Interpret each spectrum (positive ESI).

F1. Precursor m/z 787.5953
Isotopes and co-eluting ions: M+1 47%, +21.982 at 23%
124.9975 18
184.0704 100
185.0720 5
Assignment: Best ion formula, uncertain: C44H85NO8P+. Class: Glycerophospholipids. The selected precursor is its M+1 isotope peak. (p = 0.88). RT = 870 s Collision energy 61.

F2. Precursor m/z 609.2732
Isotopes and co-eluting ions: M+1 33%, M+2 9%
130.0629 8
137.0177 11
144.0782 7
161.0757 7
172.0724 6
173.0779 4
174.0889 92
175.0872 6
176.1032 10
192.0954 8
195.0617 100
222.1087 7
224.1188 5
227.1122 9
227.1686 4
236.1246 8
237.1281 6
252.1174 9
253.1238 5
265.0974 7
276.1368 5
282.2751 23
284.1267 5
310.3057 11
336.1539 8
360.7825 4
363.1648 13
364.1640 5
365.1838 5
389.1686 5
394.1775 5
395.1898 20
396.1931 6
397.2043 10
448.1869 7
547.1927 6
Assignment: Best ion formula, uncertain: C33H41N2O9+. (p = 0.88). RT = 873 s Collision energy 46.
Fragment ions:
448.1869 = C30H26NO3+ loss of C3H15NO6
397.2043 = C20H31NO7+•
395.1898 = C20H29NO7+•
389.1686 = C20H25N2O6+
365.1838 = C22H25N2O3+
363.1648 = C19H25NO6+•
284.1267 = C17H18NO3+
276.1368 = C19H18NO+
265.0974 = C21H13+
174.0889 = C11H12NO+
137.0177 = C2H5N2O5+

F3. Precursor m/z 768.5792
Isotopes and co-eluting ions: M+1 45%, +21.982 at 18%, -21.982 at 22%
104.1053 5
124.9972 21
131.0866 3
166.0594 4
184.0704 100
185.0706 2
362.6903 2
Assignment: Best ion formula, uncertain: C44H81NO7P+. The selected precursor is its M+2 isotope peak. (p = 0.72). RT = 876 s Collision energy 59.

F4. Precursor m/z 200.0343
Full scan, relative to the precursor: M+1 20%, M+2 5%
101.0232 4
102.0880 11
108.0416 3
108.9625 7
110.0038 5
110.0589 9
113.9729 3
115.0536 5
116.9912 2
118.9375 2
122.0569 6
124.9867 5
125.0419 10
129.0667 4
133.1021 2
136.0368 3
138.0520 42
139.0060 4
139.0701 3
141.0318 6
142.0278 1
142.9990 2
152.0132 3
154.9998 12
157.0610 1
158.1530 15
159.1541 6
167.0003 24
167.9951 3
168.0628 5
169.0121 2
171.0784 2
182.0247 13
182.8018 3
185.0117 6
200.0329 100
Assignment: Precursor loses H2O to 182.0247. Formula: undetermined. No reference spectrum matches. RT = 868 s Collision energy 14.

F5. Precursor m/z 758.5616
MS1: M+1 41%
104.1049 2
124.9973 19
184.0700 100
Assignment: The ion is C42H81NO8P+. This scan alone may not settle the call. RT = 875 s Collision energy 58.

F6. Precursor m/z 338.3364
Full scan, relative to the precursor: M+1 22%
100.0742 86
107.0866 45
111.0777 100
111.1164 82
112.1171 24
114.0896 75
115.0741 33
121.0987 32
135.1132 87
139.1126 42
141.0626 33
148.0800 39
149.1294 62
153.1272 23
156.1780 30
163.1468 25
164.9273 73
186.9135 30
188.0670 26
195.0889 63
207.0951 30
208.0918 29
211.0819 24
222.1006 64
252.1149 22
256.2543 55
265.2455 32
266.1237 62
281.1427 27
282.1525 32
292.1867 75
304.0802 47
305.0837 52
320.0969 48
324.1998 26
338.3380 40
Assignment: Small ions: 111.1164 C8H15+. Formula: undetermined. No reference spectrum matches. RT = 871 s Collision energy 24.6.

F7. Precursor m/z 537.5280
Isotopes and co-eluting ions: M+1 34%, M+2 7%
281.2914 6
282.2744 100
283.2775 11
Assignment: The ion is C34H69N2O2+. This scan alone may not settle the call. Some main peaks are unassigned, so the spectrum may be mixed. RT = 875 s Collision energy 41.

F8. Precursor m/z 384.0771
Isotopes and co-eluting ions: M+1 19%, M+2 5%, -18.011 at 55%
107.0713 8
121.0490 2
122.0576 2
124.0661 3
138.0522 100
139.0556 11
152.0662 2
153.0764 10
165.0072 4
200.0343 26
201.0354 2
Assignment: The ion is C16H16F2N3O4S+. RT = 876 s Collision energy 28.

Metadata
Organism or sample type: Homo sapiens
Mass spectrometer: Agilent 6550 QTOF
Sample: method: RPLC positive mode; clinical group: unexplained infertility; material: follicular fluid; sample source: Follicular fluid; fertility status: UI
Dataset: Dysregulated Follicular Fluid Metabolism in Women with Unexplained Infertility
